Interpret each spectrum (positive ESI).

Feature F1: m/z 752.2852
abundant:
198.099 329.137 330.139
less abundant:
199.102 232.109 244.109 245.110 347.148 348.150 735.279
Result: Unknown. Observed at 1.1 min.

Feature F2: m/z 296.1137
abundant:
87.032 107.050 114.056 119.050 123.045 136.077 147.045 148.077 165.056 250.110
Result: Low-mass fragments fit 107.050 C7H7O+. Observed at 1.2 min.

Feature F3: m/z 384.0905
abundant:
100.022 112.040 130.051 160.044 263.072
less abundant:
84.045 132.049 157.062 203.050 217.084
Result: Low-mass fragments fit 112.040 C5H6NO2+, 84.045 C4H6NO+. Often a marker: 84.045 (glutamate or glutamine fragment); isomers are possible. Observed at 1.2 min.

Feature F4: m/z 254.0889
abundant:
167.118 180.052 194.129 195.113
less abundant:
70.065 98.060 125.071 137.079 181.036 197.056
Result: Best ion formula, uncertain: C9H12N5O4+. Confidence 0.59. Observed at 1.2 min.
Peaks:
  197.056 C8H9N2O4+ (CH3N3 lost)
  181.036 C6H5N4O3+ (C3H7NO lost)
  180.052 C6H6N5O2+ (C3H6O2 lost)
  125.071 C6H9N2O+ (C3H3N3O3 lost)
  98.060 C5H8NO+ (C4H4N4O3 lost)
  70.065 C4H8N+ (C5H4N4O4 lost)

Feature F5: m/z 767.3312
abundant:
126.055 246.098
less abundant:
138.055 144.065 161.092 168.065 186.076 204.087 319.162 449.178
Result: Low-mass fragments fit 168.065 C8H10NO3+, 161.092 C6H13N2O3+, 144.065 C6H10NO3+, 138.055 C7H8NO2+, 126.055 C6H8NO2+. Observed at 1.2 min.

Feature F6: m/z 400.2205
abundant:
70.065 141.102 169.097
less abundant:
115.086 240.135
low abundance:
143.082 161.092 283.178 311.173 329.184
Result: Likely formula C17H29N5O6 ([M+H]+, ion C17H30N5O6+). Class: Polypeptides. Confidence 0.83. Observed at 1.3 min.
Peaks:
  240.135 C11H18N3O3+ (C6H12N2O3 lost)
  169.097 C8H13N2O2+
  161.092 C6H13N2O3+
  143.082 C6H11N2O2+
  141.102 C7H13N2O+
  115.086 C5H11N2O+
  70.065 C4H8N+
Candidates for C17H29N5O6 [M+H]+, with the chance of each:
  CC(N)C(=O)N1CCCC1C(=O)NC(C)C(=O)NC(C)C(=O)NC(C)C(=O)O (in silico) (0.13)
  CC(NC(=O)C(C)NC(=O)C(C)NC(=O)C(C)NC(=O)C1CCCN1)C(=O)O (0.06)
  none of these (0.81)

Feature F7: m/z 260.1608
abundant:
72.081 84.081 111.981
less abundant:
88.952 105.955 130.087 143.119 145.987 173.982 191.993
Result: Likely formula C11H21N3O4 ([M+H]+, ion C11H22N3O4+). Class: Carboxylic acids and derivatives. Confidence 0.82. Observed at 1.3 min.
Peaks:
  143.119 C7H15N2O+ (C4H7NO3 lost)
  130.087 C6H12NO2+ (C5H10N2O2 lost)
  84.081 C5H10N+ (C6H12N2O4 lost)
  72.081 C4H10N+ (C7H12N2O4 lost)
Candidates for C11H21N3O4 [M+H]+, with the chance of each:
  Val-Ala-Ala, CC(NC(=O)C(C)NC(=O)C(N)C(C)C)C(=O)O (0.14)
  Ala-Val-Ala, CC(N)C(=O)NC(C(=O)NC(C)C(=O)O)C(C)C (0.04)
  none of these (0.82)

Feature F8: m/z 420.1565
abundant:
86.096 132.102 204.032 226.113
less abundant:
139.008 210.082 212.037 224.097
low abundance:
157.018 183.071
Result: Low-mass fragments fit 132.102 C6H14NO2+, 86.096 C5H12N+. Often a marker: 86.096 (leucine or isoleucine immonium); isomers are possible. Observed at 1.3 min.

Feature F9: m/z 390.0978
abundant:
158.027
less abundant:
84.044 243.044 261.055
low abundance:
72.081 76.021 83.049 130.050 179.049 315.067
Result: Mass differences fit C5H7NO3 to 261.055. Low-mass fragments fit 130.050 C5H8NO3+, 84.044 C4H6NO+, 83.049 C5H7O+, 72.081 C4H10N+. Ranked ion formulas (unconfirmed): C14H20N3O8S+, score 0.26. Observed at 1.4 min.

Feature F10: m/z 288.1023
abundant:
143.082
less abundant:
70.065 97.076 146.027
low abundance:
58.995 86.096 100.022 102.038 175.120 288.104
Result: Low-mass fragments fit 143.082 C6H11N2O2+, 97.076 C5H9N2+, 86.096 C5H12N+, 70.065 C4H8N+. Often a marker: 70.065 (proline immonium); isomers are possible. Ranked ion formulas (unconfirmed): C11H18N3O4S+, score 0.30. Observed at 1.4 min.

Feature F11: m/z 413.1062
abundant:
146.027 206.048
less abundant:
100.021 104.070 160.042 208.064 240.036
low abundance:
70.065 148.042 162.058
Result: Low-mass fragments fit 104.070 C4H10NO2+, 70.065 C4H8N+. Ranked ion formulas (unconfirmed): C14H25N2O8S2+, score 0.33. Observed at 1.5 min.

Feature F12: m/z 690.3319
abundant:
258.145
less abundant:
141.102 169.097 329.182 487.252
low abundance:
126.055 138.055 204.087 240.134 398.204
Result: Mass differences fit C8H13NO5 to 487.252. Low-mass fragments fit 169.097 C8H13N2O2+, 141.102 C7H13N2O+, 126.055 C6H8NO2+. Observed at 1.5 min.

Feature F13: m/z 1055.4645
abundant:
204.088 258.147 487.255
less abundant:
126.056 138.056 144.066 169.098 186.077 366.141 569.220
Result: Low-mass fragments fit 138.056 C7H8NO2+, 126.056 C6H8NO2+. Observed at 1.5 min.

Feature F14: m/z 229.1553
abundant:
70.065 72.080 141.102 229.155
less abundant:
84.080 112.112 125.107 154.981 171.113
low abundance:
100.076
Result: Best ion formula, uncertain: C11H21N2O3+. Confidence 0.80. Observed at 1.6 min.
Peaks:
  229.155 C11H21N2O3+ (precursor)
  171.113 C8H15N2O2+ (C3H6O lost)
  141.102 C7H13N2O+ (C4H8O2 lost)
  125.107 C7H13N2+ (C4H8O3 lost)
  112.112 C7H14N+ (C4H7NO3 lost)
  100.076 C5H10NO+ (C6H11NO2 lost)
  84.080 C5H10N+ (C6H11NO3 lost)
  72.080 C4H10N+ (C7H11NO3 lost)
  70.065 C4H8N+ (C7H13NO3 lost)

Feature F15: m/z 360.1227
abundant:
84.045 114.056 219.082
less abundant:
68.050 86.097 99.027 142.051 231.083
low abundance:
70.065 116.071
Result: Low-mass fragments fit 116.071 C5H10NO2+, 86.097 C5H12N+, 84.045 C4H6NO+, 70.065 C4H8N+, 68.050 C4H6N+. Often a marker: 84.045 (glutamate or glutamine fragment); isomers are possible. Observed at 1.6 min.

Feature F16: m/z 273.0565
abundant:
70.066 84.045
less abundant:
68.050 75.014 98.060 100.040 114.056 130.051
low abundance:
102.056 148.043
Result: Low-mass fragments fit 70.066 C4H8N+, 68.050 C4H6N+. Often a marker: 70.066 (proline immonium); isomers are possible. Observed at 1.6 min.

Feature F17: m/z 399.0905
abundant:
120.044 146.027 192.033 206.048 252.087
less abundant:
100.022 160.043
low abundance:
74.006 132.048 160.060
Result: Unassigned. Observed at 1.6 min.

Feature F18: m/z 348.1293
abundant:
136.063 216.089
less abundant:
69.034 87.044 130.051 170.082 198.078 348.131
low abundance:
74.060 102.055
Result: Low-mass fragments fit 102.055 C4H8NO2+, 87.044 C4H7O2+, 74.060 C3H8NO+, 69.034 C4H5O+. Observed at 1.6 min.

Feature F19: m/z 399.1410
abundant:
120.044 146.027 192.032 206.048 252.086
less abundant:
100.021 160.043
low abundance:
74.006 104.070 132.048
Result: Ranked ion formulas (unconfirmed): C18H27N2O4S2+, score 0.51. Top candidate: [M+H]+ of C18H26N2O4S2. Assuming C18H27N2O4S2+: fragment formulas: 252.086 C13H18NS2+, 206.048 C7H12NO4S+, 192.032 C6H10NO4S+, 160.043 C6H10NO2S+, 146.027 C5H8NO2S+, 132.048 C5H10NOS+, 120.044 C7H6NO+, 104.070 C4H10NO2+, 100.021 C4H6NS+, 74.006 C2H4NS+. Observed at 1.6 min.

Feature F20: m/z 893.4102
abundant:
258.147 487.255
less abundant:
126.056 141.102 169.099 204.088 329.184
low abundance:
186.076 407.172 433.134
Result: Low-mass fragments fit 141.102 C7H13N2O+. Observed at 1.6 min.

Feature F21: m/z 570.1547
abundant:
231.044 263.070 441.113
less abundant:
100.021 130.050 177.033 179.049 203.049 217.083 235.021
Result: Best ion formula, uncertain: C27H28N3O9S+. Confidence 0.57. Observed at 1.7 min.
Peaks:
  441.113 C22H21N2O6S+ (C5H7NO3 lost)
  217.083 C8H13N2O5+
  130.050 C5H8NO3+
  100.021 C4H6NS+

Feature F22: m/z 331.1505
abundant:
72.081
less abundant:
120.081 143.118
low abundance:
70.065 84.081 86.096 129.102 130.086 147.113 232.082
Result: Ranked ion formulas (unconfirmed): C14H23N2O7+, score 0.82. Top candidate: [M+H]+ of C14H22N2O7. Assuming C14H23N2O7+: main product ions: 232.082 C9H14NO6+, 147.113 C6H15N2O2+, 143.118 C7H15N2O+, 130.086 C6H12NO2+, 129.102 C6H13N2O+, 120.081 C8H10N+, 86.096 C5H12N+, 84.081 C5H10N+, 72.081 C4H10N+. Observed at 1.8 min.

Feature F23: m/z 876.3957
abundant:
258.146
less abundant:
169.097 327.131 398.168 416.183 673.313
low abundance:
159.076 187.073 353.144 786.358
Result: Mass differences fit C8H13NO5 to 673.313. Low-mass fragments fit 169.097 C8H13N2O2+, 159.076 C6H11N2O3+. Observed at 1.8 min.

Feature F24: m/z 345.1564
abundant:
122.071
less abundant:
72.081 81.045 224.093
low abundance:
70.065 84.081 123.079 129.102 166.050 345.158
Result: Best ion formula, uncertain: C17H21N4O4+. This ion alone may not settle the call. Confidence 0.52. Observed at 1.9 min.
Peaks:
  345.158 C17H21N4O4+ (precursor)
  224.093 C11H14NO4+ (C6H7N3 lost)
  129.102 C6H13N2O+
  122.071 C6H8N3+
  81.045 C4H5N2+
  72.081 C4H10N+
  70.065 C4H8N+

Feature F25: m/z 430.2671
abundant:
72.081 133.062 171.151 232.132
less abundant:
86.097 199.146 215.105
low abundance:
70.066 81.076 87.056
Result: Likely formula C19H35N5O6 ([M+H]+, ion C19H36N5O6+). Observed at 2.1 min.

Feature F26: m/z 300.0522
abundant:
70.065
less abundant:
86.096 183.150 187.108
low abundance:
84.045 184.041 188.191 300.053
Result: Low-mass fragments fit 86.096 C5H12N+, 70.065 C4H8N+. Often a marker: 86.096 (leucine or isoleucine immonium), 70.065 (proline immonium); isomers are possible. Observed at 2.1 min.

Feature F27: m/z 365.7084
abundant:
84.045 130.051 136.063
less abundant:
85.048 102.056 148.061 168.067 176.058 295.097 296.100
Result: Low-mass fragments fit 102.056 C4H8NO2+, 84.045 C4H6NO+. Often a marker: 84.045 (glutamate or glutamine fragment); isomers are possible. Observed at 2.2 min.

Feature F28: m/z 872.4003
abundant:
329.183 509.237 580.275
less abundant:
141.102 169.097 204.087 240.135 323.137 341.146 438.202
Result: Low-mass fragments fit 169.097 C8H13N2O2+, 141.102 C7H13N2O+. Observed at 2.3 min.

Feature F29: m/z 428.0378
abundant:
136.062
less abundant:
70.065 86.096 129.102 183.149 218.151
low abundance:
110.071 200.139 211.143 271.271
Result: Tentatively Adenosine 3',5'-diphosphate, Nc1ncnc2c1ncn2C1OC(COP(=O)(O)O)C(OP(=O)(O)O)C1O or a related isomer (C10H15N5O10P2, [M+H]+). Class: Purine nucleotides. Confidence 0.60. Observed at 2.3 min.
Peaks:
  136.062 C5H6N5+
  129.102 C6H13N2O+
  110.071 C5H8N3+
  86.096 C5H12N+
  70.065 C4H8N+
Candidates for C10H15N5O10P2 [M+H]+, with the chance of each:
  Adenosine 5'-diphosphate, Nc1ncnc2c1ncn2C1OC(COP(=O)(O)OP(=O)(O)O)C(O)C1O (0.30)
  Nc1ncnc2c1ncn2C1OC(CO)C(O)C1OP(=O)(O)OP(=O)(O)O (0.05)
  Adenosine 3',5'-diphosphate, Nc1ncnc2c1ncn2C1OC(COP(=O)(O)O)C(OP(=O)(O)O)C1O (0.04)
  adenosine-2'-5'-diphosphate, Nc1ncnc2c1ncn2C1OC(COP(=O)(O)O)C(O)C1OP(=O)(O)O (0.04)
  none of these (0.57)

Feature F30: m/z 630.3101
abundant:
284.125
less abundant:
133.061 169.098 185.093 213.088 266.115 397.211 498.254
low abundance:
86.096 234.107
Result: Likely formula C26H43N7O11 ([M+H]+, ion C26H44N7O11+). A better scan would help confirm this. Confidence 0.84. Observed at 2.3 min.
Peaks:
  498.254 C22H36N5O8+ (C4H8N2O3 lost)
  397.211 C23H29N2O4+
  284.125 C13H14N7O+
  266.115 C13H12N7+
  185.093 C8H13N2O3+
  169.098 C8H13N2O2+
  133.061 C4H9N2O3+
  86.096 C5H12N+

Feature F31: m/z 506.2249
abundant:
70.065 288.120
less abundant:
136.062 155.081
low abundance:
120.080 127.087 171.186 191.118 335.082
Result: Likely formula C23H31N5O8 ([M+H]+, ion C23H32N5O8+). Confidence 0.82. Observed at 2.4 min.
Peaks:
  288.120 C13H20O7+•
  191.118 C11H15N2O+
  171.186 C10H23N2+
  155.081 C7H11N2O2+
  136.062 C5H6N5+
  127.087 C6H11N2O+
  120.080 C8H10N+
  70.065 C4H8N+
Candidates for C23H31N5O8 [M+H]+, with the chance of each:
  CC(NC(=O)C(N)Cc1ccccc1)C(=O)N1CCCC1C(=O)NCC(=O)NC(CC(=O)O)C(=O)O (in silico) (0.20)
  none of these (0.80)

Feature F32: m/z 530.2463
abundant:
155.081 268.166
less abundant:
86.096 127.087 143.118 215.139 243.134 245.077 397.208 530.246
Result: Low-mass fragments fit 155.081 C7H11N2O2+, 143.118 C7H15N2O+, 127.087 C6H11N2O+, 86.096 C5H12N+. Often a marker: 86.096 (leucine or isoleucine immonium); isomers are possible. Observed at 2.5 min.

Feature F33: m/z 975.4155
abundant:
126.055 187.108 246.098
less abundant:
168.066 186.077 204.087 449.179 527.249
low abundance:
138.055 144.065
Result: Low-mass fragments fit 168.066 C8H10NO3+, 144.065 C6H10NO3+, 138.055 C7H8NO2+, 126.055 C6H8NO2+. Observed at 2.5 min.

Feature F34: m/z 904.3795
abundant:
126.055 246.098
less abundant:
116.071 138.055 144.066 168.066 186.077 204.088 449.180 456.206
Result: Low-mass fragments fit 168.066 C8H10NO3+, 144.066 C6H10NO3+, 138.055 C7H8NO2+, 126.055 C6H8NO2+, 116.071 C5H10NO2+. Observed at 2.6 min.

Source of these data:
Organism or sample type: Burkholderia
Mass spectrometer: Orbitrap ID-X
Method: Orbitrap ID-X LC-MS/MS
Medium: M9
Extract: methanol pellet extraction
Data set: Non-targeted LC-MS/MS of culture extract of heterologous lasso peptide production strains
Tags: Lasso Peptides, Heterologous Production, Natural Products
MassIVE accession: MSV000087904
